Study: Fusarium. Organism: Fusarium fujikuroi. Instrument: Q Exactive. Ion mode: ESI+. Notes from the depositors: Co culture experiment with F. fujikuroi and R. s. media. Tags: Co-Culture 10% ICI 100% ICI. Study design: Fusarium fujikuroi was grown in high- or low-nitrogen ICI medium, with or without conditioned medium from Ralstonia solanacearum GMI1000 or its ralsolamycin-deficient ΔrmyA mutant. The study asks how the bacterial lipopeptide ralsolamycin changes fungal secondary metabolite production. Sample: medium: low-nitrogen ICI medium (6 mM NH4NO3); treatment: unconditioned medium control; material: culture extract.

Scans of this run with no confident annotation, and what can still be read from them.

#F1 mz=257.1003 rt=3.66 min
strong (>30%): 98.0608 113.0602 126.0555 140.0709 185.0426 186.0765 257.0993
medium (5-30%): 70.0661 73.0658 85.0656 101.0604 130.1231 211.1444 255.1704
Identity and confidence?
By mass alone: 140.0709 C7H10NO2+, 126.0555 C6H8NO2+, 113.0602 C6H9O2+, 98.0608 C5H8NO+, 73.0658 C4H9O+.

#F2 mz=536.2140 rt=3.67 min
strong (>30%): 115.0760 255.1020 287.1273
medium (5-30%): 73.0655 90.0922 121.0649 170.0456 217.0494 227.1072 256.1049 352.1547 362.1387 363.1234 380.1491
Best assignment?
By mass alone: 115.0760 C6H11O2+, 90.0922 C4H12NO+, 73.0655 C4H9O+.

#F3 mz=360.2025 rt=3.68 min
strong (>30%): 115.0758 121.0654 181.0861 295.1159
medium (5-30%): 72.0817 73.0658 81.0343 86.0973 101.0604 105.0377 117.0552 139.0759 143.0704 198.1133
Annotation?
By mass alone: 121.0654 C8H9O+, 117.0552 C5H9O3+, 115.0758 C6H11O2+, 101.0604 C5H9O2+, 72.0817 C4H10N+.

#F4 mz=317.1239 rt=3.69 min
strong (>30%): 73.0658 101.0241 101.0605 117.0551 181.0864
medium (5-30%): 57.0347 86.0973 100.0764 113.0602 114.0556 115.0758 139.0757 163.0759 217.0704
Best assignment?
By mass alone: 117.0551 C5H9O3+, 101.0605 C5H9O2+, 101.0241 C4H5O3+, 86.0973 C5H12N+, 73.0658 C4H9O+. Formula candidates: C15H17N4O4+ (score 0.21, explains 77%).

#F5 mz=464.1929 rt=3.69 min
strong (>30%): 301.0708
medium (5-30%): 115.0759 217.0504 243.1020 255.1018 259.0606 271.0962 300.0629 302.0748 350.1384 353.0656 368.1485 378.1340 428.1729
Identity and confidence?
Neutral losses: 2 H2O to 428.1729. By mass alone: 115.0759 C6H11O2+.

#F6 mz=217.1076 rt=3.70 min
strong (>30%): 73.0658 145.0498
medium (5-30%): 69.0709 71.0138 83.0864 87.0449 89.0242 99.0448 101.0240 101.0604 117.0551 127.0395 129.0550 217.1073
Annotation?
Ion formula probably C10H17O5+. This spectrum alone may not be enough to confirm it. Estimated probability 0.55.

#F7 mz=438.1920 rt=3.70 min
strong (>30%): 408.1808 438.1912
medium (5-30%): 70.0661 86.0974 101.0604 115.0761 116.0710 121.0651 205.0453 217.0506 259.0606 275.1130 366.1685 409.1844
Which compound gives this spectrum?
By mass alone: 121.0651 C8H9O+, 116.0710 C5H10NO2+, 115.0761 C6H11O2+, 101.0604 C5H9O2+, 70.0661 C4H8N+.

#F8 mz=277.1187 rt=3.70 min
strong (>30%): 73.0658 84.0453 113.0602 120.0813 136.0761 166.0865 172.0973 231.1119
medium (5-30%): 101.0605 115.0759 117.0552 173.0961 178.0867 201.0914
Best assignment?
Ion formula probably C14H17N2O4+. Class: Carboxylic acids and derivatives. Estimated probability 0.61.

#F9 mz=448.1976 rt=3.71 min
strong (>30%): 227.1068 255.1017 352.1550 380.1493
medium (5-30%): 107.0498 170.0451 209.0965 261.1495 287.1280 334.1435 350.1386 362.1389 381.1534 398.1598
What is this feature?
Likely calcium adduct ion: CaC17H34N3O8+. Estimated probability 0.54.

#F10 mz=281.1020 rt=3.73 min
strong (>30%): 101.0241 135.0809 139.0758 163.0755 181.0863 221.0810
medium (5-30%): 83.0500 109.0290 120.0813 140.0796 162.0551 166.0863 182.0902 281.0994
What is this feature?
Neutral losses: C2H4O2 to 221.0810. By mass alone: 135.0809 C9H11O+, 109.0290 C6H5O2+, 101.0241 C4H5O3+, 83.0500 C5H7O+. Formula candidates: C14H17O6+ (score 0.87, explains 74%). Top candidate: [M+H]+ of C14H16O6.

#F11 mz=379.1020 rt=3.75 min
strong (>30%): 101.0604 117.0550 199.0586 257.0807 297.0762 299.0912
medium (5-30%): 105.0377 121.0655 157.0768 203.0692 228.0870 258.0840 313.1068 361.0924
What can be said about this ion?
Neutral losses: H2O to 361.0924. By mass alone: 157.0768 C10H9N2+, 121.0655 C8H9O+, 117.0550 C5H9O3+, 101.0604 C5H9O2+.

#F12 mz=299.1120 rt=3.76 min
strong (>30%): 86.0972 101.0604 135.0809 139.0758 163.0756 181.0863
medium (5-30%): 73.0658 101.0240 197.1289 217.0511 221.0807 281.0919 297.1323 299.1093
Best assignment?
By mass alone: 135.0809 C9H11O+, 101.0604 C5H9O2+, 101.0240 C4H5O3+, 86.0972 C5H12N+, 73.0658 C4H9O+.

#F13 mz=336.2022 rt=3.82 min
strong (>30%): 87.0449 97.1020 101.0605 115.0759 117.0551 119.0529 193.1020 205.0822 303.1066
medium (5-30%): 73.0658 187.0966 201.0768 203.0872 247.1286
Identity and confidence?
By mass alone: 117.0551 C5H9O3+, 115.0759 C6H11O2+, 101.0605 C5H9O2+, 97.1020 C7H13+, 87.0449 C4H7O2+.

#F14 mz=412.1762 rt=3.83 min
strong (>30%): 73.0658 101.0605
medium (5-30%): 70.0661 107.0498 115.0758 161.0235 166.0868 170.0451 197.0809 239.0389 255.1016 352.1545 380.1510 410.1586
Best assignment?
Neutral losses: CH4O to 380.1510. By mass alone: 115.0758 C6H11O2+, 107.0498 C7H7O+, 101.0605 C5H9O2+, 70.0661 C4H8N+.

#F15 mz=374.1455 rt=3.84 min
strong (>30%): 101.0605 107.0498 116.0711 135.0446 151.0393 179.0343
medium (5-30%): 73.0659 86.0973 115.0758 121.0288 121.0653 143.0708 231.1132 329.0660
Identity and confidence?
By mass alone: 143.0708 C7H11O3+, 116.0711 C5H10NO2+, 115.0758 C6H11O2+, 107.0498 C7H7O+, 101.0605 C5H9O2+. Formula candidates: C16H24NO9+ (score 0.37, explains 75%).
